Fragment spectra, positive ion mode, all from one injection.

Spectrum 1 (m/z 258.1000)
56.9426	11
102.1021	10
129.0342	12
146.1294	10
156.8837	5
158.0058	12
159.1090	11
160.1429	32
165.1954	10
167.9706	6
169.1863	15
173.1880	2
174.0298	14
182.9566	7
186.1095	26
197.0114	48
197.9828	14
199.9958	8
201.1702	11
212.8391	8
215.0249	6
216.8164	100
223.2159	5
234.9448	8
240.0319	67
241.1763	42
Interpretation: By mass alone: 146.1294 C6H16N3O+, 102.1021 C4H12N3+. Formula: undetermined. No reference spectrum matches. RT 325 s.

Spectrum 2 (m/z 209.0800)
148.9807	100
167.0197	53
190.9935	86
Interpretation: Tentative composition C11H13O4+. This scan alone may not settle the call. Some main peaks are unassigned, so the spectrum may be mixed. RT 371 s.

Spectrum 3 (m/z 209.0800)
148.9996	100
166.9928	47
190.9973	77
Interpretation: Tentative composition C11H13O4+. Some main peaks are unassigned, so the spectrum may be mixed. RT 345 s.

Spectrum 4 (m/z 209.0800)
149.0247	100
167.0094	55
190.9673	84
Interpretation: Probably not a sample metabolite as such: calcium adduct ion, CaC5H17N2O4+. This scan alone may not settle the call. RT 405 s.

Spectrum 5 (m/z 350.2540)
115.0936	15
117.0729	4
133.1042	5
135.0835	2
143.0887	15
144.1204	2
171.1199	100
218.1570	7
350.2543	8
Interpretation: Formula candidates: C18H40NOS2+ (score 0.10, explains 81%). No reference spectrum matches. RT 472 s.

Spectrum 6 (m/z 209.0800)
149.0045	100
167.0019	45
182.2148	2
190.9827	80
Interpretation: Probably not a sample metabolite as such: calcium adduct ion, CaC5H17N2O4+. This scan alone may not settle the call. RT 379 s.

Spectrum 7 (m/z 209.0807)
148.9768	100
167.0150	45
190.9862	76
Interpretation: Tentative composition C11H13O4+. This scan alone may not settle the call. Some main peaks are unassigned, so the spectrum may be mixed. RT 328 s.

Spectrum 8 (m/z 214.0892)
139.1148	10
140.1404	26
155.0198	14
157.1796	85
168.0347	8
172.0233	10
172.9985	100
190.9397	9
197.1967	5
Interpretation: Tentative composition C10H16NO2S+. Some main peaks are unassigned, so the spectrum may be mixed. RT 467 s.

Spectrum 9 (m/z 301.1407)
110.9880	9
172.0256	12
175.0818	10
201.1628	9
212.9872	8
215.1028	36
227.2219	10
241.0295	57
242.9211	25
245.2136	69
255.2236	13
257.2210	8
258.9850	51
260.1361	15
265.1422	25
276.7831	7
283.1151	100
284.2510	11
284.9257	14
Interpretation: The ion is C16H22NaO4+. This ion alone may not settle the call. RT 462 s.

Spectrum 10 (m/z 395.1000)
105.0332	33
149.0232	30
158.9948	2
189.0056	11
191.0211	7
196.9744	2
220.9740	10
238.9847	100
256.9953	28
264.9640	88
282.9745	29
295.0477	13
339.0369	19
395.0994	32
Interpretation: Mass differences fit C4H8 to 339.0369. Formula candidates: C15H23O10S+ (score 0.19, explains 96%). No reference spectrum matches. RT 387 s.

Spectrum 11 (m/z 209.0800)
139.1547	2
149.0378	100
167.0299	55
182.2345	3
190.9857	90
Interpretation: Tentative composition C11H13O4+. This scan alone may not settle the call. Some main peaks are unassigned, so the spectrum may be mixed. RT 363 s.

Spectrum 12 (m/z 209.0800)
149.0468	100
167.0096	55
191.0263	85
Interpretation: Tentative composition C11H13O4+. This scan alone may not settle the call. Some main peaks are unassigned, so the spectrum may be mixed. RT 336 s.

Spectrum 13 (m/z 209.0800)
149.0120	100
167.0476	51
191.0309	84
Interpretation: Tentative composition C11H13O4+. This scan alone may not settle the call. Some main peaks are unassigned, so the spectrum may be mixed. RT 477 s.

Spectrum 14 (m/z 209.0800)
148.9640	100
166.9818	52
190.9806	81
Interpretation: Reads as inorganic or metal-containing ion. RT 510 s.

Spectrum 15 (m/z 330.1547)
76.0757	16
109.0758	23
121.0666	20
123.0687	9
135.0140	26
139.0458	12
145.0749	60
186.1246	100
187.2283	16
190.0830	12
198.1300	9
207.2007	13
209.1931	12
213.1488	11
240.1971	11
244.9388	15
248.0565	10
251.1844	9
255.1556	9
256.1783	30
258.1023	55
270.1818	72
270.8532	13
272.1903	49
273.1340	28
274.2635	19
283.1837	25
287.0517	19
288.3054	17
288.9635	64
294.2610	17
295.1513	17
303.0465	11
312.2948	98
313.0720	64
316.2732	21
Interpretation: By mass alone: 109.0758 C6H9N2+, 76.0757 C3H10NO+. Formula: undetermined. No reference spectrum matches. RT 480 s.

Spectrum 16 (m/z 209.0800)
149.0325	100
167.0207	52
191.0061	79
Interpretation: Tentative composition C11H13O4+. This scan alone may not settle the call. Some main peaks are unassigned, so the spectrum may be mixed. RT 485 s.

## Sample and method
Mass spectrometer: LTQ Velos ETD
Method: LC-MS/MS lipidomics, positive mode
Run type: blank
Study: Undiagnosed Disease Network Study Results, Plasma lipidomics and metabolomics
